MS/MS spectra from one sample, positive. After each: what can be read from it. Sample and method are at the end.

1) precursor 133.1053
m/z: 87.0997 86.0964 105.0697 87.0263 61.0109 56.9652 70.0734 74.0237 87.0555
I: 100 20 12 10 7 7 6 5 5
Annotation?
Precursor loses CH2O2 to 87.0997. Eluted at 107 s.

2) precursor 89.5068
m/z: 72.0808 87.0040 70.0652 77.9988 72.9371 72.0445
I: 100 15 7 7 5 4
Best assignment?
Unknown. Eluted at 119 s.

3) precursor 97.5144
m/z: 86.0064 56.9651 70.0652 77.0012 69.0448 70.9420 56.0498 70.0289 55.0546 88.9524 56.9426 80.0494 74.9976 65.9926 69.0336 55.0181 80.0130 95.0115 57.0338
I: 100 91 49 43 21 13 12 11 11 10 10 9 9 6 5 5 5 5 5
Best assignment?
Unassigned. Eluted at 125 s.

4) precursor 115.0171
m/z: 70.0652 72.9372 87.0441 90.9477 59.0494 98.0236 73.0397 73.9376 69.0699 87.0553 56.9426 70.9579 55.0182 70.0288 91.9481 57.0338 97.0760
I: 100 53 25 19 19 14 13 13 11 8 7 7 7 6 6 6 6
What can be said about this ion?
Not annotated. Eluted at 125 s.

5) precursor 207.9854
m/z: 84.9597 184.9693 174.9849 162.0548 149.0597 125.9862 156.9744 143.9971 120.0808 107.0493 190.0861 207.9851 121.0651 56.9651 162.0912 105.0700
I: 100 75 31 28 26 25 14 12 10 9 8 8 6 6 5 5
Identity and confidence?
No annotation. Eluted at 127 s.

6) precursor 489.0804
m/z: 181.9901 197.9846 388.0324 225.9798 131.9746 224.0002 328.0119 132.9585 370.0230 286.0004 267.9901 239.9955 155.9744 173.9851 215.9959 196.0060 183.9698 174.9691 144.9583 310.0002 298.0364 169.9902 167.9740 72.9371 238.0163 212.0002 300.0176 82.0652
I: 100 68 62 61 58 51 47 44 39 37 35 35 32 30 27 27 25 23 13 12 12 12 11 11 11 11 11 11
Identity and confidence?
Precursor loses C8H13NO5 to 286.0004. Small ions: 82.0652 C5H8N+. Eluted at 129 s.

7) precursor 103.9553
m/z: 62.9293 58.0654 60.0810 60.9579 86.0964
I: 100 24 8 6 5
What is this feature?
No annotation. Eluted at 129 s.

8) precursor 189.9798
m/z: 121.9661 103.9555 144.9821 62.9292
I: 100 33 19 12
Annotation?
Reads as inorganic or metal-containing ion. Eluted at 131 s.

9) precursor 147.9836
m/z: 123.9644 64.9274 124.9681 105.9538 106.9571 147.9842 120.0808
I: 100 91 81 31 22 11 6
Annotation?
Reads as inorganic or metal-containing ion. Eluted at 131 s.

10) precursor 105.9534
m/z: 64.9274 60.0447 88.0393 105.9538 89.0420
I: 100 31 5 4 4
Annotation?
Unknown. Eluted at 132 s.

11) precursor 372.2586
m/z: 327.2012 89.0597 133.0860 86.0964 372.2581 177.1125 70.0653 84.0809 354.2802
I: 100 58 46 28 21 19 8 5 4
ann: [C14H31O8+ (C2H7N lost)] [C4H9O2+] [C6H13O3+] - [C16H38NO8+ (precursor)] [C8H17O4+] - - -
Best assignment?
Tentative composition C16H38NO8+. Eluted at 133 s.

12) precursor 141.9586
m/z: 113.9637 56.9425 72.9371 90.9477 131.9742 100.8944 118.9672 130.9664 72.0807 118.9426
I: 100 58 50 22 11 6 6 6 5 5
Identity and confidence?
Reads as inorganic or metal-containing ion. Eluted at 136 s.

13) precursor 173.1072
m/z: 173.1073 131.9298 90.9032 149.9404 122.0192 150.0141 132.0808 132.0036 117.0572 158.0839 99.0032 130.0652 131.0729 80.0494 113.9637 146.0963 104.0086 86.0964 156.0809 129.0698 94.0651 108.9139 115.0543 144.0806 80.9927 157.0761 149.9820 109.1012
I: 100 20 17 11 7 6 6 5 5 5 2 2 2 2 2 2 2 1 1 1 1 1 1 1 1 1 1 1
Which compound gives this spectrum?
Tentative composition C11H13N2+. Eluted at 136 s.

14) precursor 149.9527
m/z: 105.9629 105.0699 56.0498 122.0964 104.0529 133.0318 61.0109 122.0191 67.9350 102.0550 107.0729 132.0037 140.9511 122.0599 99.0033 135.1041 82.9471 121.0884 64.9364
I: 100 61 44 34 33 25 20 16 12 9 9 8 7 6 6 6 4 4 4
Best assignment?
Precursor loses CO2 to 105.9629. Eluted at 137 s.

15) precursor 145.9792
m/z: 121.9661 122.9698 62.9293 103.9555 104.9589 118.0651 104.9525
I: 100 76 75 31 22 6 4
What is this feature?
Reads as inorganic or metal-containing ion. Eluted at 137 s.

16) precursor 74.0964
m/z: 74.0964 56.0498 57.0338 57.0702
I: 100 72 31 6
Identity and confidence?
Tentative composition C4H12N+. Eluted at 138 s.

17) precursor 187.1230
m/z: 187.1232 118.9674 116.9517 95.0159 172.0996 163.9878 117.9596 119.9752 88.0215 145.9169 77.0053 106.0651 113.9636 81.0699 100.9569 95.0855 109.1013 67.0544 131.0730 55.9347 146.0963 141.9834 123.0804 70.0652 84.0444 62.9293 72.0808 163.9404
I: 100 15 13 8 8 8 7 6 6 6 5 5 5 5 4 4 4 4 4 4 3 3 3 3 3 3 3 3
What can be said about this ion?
Small ions: 146.0963 C10H12N+, 109.1013 C8H13+, 106.0651 C7H8N+, 95.0855 C7H11+, 81.0699 C6H9+, 67.0544 C5H7+. Eluted at 141 s.

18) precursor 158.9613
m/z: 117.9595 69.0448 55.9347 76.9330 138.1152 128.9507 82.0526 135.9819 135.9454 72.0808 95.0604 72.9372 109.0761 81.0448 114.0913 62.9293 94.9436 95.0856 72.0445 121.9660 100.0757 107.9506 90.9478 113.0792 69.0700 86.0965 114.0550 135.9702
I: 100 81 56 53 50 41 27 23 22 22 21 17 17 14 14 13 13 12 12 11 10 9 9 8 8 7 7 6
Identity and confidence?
Reads as iron adduct ion (FeC3H5NO3+). A better scan would help confirm this. Eluted at 141 s.

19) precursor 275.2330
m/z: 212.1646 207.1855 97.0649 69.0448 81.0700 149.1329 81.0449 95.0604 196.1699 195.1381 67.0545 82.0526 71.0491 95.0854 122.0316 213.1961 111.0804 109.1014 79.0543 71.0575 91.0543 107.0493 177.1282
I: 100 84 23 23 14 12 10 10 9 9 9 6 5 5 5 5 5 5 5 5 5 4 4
ann: [C12H22NO2+ (C2H9NO lost)] [C13H23N2+ (CH8O3 lost)] [C6H9O+] [C3H5N2+] [C6H9+] [C11H17+] [C4H5N2+] [C5H7N2+] [C12H22NO+ (C2H9NO2 lost)] - [C5H7+] - - [C7H11+] - [C12H25N2O+ (C2H6O2 lost)] [C7H11O+] [C8H13+] [C6H7+] - [C7H7+] [C7H7O+] -
Which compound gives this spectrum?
Tentative composition C14H31N2O3+. Eluted at 142 s.

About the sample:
Instrument: Q Exactive
Study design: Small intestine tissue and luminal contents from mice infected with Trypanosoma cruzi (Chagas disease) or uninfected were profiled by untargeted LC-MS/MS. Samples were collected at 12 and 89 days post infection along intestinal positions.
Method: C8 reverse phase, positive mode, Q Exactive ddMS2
Run type: blank
Title: Mice GIMap Small-Intestine Positive
Repository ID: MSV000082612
